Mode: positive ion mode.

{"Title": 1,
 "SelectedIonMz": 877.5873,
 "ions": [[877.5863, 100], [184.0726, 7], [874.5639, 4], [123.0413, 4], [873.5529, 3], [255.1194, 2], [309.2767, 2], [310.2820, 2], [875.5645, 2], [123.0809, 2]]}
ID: No confident match or formula. Retention 527 s.

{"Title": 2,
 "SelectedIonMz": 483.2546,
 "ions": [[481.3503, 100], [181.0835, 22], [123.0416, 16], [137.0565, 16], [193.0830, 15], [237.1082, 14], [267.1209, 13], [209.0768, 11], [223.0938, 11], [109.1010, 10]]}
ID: Low-mass fragments fit 109.1010 C8H13+. Retention 538 s.

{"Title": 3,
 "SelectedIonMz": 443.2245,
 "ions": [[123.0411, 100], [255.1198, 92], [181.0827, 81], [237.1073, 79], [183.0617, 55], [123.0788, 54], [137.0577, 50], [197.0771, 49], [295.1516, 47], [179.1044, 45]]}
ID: Tentative composition C20H36NaO9+. A better scan would help confirm this. Retention 555 s.
Annotated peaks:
- m/z 179.1044 C9H16NaO2+
- m/z 183.0617 C7H12NaO4+
- m/z 295.1516 C14H24NaO5+ (C6H12O4 lost)

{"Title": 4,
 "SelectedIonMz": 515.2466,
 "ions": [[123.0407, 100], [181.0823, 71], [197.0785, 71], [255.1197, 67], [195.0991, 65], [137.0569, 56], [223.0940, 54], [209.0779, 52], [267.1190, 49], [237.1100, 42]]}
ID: Tentative composition C23H40NaO11+. A better scan would help confirm this. Retention 578 s.
Annotated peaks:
- m/z 223.0940 C10H16NaO4+

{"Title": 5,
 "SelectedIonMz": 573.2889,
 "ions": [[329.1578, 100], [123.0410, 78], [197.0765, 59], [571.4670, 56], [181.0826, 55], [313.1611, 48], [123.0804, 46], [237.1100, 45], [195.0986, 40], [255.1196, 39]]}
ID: Unassigned. Retention 578 s.

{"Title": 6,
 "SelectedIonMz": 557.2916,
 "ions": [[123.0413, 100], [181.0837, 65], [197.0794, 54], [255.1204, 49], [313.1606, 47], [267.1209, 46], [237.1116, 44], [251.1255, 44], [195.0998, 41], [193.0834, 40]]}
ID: Unassigned. Retention 579 s.

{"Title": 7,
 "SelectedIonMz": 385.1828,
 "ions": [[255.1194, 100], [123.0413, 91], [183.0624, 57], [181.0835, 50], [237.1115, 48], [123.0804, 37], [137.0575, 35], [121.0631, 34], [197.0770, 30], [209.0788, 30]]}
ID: No annotation. Retention 584 s.

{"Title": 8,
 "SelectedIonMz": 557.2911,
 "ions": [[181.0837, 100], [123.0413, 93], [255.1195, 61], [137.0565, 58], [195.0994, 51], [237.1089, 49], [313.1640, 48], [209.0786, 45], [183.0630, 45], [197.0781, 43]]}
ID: Unassigned. Retention 585 s.

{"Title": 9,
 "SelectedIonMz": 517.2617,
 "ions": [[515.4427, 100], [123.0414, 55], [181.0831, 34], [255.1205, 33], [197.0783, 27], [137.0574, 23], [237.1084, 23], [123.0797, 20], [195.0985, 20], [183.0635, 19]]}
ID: Unassigned. Retention 585 s.

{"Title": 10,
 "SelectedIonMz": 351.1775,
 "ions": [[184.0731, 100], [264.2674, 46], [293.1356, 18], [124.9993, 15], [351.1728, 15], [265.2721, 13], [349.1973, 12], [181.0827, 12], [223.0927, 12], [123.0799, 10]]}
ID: Unassigned. Retention 588 s.

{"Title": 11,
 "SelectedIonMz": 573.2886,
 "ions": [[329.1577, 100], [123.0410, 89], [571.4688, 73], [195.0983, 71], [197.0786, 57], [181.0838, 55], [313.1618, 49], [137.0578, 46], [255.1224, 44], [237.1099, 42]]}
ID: Not annotated. Retention 589 s.

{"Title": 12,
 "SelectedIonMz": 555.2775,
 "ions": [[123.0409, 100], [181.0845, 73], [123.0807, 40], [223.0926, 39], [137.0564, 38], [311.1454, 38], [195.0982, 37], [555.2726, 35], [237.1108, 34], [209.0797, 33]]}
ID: No annotation. Retention 592 s.

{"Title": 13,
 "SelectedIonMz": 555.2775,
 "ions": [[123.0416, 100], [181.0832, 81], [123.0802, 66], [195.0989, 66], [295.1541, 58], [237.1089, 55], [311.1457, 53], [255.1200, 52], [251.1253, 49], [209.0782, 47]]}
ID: No annotation. Retention 596 s.

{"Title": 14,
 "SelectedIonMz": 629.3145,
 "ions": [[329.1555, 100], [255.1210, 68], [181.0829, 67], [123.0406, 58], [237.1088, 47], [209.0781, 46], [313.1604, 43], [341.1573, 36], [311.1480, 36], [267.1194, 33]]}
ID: Unassigned. Retention 597 s.

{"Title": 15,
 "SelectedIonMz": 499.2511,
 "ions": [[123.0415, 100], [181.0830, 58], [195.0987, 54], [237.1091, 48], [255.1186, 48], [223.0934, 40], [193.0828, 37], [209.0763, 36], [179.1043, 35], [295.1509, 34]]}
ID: Unassigned. Retention 598 s.

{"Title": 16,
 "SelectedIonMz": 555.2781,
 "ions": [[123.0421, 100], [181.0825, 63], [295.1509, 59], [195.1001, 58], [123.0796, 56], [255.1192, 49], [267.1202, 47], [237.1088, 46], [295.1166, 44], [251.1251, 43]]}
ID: No confident match or formula. Retention 599 s.

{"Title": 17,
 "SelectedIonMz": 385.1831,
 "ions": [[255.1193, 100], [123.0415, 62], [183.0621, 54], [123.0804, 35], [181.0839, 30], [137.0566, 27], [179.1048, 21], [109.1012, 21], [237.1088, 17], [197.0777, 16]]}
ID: Likely formula C17H30O8 ([M+Na]+, ion C17H30NaO8+). A better scan would help confirm this. Retention 617 s.
Annotated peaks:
- m/z 109.1012 C8H13+
- m/z 179.1048 C9H16NaO2+
- m/z 183.0621 C7H12NaO4+

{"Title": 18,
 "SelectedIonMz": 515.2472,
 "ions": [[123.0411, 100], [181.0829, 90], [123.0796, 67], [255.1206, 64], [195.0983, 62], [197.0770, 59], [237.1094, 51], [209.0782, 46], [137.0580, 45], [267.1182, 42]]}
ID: Tentative composition C21H35N6O9+. The call may need more than this one scan. Retention 623 s.

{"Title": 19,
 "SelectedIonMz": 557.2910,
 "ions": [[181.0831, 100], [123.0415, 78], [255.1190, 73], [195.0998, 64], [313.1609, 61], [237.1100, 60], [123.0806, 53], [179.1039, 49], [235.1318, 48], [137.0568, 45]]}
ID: No confident match or formula. Retention 627 s.

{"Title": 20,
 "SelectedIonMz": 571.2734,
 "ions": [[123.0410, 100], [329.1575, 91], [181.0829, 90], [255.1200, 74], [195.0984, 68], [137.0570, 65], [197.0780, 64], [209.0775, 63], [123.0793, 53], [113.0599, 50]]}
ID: Low-mass fragments fit 113.0599 C6H9O2+. Retention 627 s.

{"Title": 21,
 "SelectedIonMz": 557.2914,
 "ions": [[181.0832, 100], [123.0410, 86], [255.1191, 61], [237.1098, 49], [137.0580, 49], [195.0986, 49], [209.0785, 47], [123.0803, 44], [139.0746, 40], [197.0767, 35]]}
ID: No confident match or formula. Retention 629 s.

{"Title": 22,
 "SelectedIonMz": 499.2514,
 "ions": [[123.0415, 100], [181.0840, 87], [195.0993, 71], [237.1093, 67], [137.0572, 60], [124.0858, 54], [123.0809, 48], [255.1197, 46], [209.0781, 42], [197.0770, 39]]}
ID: Unassigned. Retention 631 s.

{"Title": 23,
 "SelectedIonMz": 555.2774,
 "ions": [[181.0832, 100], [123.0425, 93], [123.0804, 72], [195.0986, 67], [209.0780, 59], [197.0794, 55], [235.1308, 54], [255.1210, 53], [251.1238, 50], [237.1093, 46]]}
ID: Unassigned. Retention 631 s.

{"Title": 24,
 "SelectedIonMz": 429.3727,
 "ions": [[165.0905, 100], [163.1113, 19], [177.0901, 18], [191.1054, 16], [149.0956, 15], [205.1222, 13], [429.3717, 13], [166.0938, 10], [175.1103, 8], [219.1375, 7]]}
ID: Likely formula C29H48O2 ([M+H]+, ion C29H49O2+). Likely class: Prenol lipids. Retention 632 s.
Candidates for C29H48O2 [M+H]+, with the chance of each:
- C=C(C)CCCC(C)CCCC(C)CCCC1(C)CCc2c(C)c(O)c(C)c(C)c2O1 30%
- C=C(C)C(CCC(C)CCCC(C)C)CCC1(C)CCc2c(C)c(O)c(C)c(C)c2O1 3%
- none of these 67%
Annotated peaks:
- m/z 149.0956 C10H13O+
- m/z 163.1113 C11H15O+
- m/z 165.0905 C10H13O2+
- m/z 177.0901 C11H13O2+
- m/z 205.1222 C13H17O2+
- m/z 219.1375 C14H19O2+
- m/z 429.3717 C29H49O2+ (precursor)

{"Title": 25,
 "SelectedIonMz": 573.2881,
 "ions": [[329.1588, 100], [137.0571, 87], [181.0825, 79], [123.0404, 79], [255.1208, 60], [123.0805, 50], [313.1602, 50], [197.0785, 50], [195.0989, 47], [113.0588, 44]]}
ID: Unassigned. Retention 633 s.

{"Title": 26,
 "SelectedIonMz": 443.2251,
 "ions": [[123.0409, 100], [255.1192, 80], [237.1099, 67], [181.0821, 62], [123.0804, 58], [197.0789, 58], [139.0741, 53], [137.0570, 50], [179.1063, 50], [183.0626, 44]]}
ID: Likely formula C20H36O9 ([M+Na]+, ion C20H36NaO9+). Retention 634 s.
Annotated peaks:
- m/z 179.1063 C11H15O2+
- m/z 183.0626 C7H12NaO4+

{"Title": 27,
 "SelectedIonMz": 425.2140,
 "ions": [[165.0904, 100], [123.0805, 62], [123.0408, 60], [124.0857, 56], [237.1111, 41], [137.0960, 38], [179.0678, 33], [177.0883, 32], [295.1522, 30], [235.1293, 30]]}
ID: Likely formula C20H34O8 ([M+Na]+, ion C20H34NaO8+). A better scan would help confirm this. Retention 636 s.
Annotated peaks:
- m/z 137.0960 C9H13O+
- m/z 165.0904 C10H13O2+
- m/z 177.0883 C9H14NaO2+
- m/z 179.0678 C8H12NaO3+
- m/z 235.1293 C12H20NaO3+ (C8H14O5 lost)
- m/z 295.1522 C14H24NaO5+ (C6H10O3 lost)

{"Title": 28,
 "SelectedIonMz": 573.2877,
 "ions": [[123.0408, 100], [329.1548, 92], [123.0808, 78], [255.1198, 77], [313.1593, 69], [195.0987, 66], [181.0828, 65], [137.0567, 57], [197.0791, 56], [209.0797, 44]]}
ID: Unknown. Retention 638 s.

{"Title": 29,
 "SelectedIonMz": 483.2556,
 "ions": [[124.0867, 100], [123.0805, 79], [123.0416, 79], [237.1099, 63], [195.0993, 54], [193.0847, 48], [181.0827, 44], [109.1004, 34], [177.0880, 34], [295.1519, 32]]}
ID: Low-mass fragments fit 124.0867 C6H10N3+. Retention 641 s.

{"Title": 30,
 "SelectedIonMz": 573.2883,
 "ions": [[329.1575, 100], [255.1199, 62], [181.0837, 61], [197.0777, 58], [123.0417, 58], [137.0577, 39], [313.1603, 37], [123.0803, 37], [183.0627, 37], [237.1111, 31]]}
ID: No annotation. Retention 641 s.

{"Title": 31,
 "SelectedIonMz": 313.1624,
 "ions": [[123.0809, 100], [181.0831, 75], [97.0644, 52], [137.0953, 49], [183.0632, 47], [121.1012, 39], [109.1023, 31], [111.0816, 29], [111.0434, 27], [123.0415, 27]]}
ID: Tentative composition C14H26NaO6+. The call may need more than this one scan. Retention 645 s.
Annotated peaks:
- m/z 97.0644 C6H9O+
- m/z 111.0434 C6H7O2+
- m/z 121.1012 C9H13+ (C5H13NaO6 lost)
- m/z 137.0953 C9H13O+ (C5H13NaO5 lost)
- m/z 183.0632 C7H12NaO4+ (C7H14O2 lost)

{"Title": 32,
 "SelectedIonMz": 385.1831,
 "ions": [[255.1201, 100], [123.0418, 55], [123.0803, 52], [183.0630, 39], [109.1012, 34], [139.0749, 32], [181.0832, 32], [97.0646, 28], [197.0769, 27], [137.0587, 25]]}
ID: Low-mass fragments fit 109.1012 C8H13+, 97.0646 C6H9O+. Ranked ion formulas (unconfirmed): C17H30NaO8+, score 0.23. Retention 648 s.

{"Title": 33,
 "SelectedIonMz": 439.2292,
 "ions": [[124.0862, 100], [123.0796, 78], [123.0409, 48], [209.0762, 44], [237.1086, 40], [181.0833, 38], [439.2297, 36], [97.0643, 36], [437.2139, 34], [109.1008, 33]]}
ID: Low-mass fragments fit 124.0862 C6H10N3+, 109.1008 C8H13+. Retention 650 s.

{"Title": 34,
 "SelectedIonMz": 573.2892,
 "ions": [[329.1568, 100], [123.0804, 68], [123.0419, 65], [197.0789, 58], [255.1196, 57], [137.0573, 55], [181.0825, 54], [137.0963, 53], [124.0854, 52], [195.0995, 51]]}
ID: Low-mass fragments fit 137.0963 C9H13O+. Retention 651 s.

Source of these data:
Source given for the study: Homo sapiens
Instrument: maXis
Run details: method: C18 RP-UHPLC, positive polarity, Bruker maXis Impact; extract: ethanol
Title: CIAO C18-LC-MS/MS Positive Polarity
